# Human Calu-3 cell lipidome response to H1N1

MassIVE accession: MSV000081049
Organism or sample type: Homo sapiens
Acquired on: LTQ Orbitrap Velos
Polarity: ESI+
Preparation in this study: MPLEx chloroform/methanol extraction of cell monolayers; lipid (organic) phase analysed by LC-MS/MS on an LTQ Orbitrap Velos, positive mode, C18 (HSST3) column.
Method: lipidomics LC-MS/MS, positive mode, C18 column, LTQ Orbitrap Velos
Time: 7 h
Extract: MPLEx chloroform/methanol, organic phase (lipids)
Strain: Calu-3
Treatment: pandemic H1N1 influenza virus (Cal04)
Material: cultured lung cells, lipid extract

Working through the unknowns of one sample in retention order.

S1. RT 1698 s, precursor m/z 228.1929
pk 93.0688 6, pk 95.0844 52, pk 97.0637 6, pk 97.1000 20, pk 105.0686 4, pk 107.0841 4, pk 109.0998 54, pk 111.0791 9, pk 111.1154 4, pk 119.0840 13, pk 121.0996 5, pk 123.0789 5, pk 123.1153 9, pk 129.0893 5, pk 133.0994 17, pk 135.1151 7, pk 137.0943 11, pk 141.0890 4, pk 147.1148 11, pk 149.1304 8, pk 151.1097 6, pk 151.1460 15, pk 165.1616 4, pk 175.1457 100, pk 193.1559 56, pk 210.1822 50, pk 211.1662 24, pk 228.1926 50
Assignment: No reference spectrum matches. No confident formula. Neutral losses: NH3 to 211.1662, H2O to 210.1822, H2O + NH3 to 193.1559.

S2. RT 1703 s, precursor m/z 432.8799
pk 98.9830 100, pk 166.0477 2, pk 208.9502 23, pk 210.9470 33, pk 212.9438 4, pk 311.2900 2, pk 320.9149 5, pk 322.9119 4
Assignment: Likely inorganic or metal-containing ion. Confidence 0.80.

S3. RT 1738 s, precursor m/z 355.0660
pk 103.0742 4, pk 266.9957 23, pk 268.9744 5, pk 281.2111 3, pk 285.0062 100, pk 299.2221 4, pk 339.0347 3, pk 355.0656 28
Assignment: Likely siloxane background ion. Confidence 0.95.

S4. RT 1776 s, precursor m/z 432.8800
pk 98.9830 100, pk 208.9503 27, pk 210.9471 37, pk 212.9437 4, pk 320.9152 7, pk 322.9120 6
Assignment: Likely inorganic or metal-containing ion. Confidence 0.80.

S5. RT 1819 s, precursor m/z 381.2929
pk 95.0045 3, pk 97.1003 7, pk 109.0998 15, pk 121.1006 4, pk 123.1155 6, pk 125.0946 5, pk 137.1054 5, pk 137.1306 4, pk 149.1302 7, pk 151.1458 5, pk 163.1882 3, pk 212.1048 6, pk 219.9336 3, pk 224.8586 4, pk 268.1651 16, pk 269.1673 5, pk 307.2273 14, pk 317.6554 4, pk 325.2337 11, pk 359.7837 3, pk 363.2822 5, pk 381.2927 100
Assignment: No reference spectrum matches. No confident formula. Neutral losses: H2O to 363.2822. Fragments with one fitting formula: 121.1006 C9H13+, 97.1003 C7H13+.

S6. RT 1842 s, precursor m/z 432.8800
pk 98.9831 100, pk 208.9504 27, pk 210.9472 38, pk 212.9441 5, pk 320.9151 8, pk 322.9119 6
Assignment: Likely inorganic or metal-containing ion. Confidence 0.80.

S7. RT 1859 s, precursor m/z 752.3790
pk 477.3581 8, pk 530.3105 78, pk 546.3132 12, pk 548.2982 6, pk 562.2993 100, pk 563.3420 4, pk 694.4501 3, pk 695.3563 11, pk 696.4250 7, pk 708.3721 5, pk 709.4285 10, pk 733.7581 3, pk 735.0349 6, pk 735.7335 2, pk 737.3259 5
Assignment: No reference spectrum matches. Candidate ion formulas, none certain: C45H54NO9+ (score 0.34, explains 62%).

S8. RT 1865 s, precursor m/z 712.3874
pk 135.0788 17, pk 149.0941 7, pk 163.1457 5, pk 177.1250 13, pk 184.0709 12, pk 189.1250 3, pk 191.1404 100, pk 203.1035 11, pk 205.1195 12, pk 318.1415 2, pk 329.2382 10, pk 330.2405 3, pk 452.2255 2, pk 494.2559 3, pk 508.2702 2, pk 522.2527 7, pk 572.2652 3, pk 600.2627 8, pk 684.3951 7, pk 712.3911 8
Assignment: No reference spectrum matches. Candidate ion formulas, none certain: C34H59NNaO13+ (score 0.21, explains 95%).
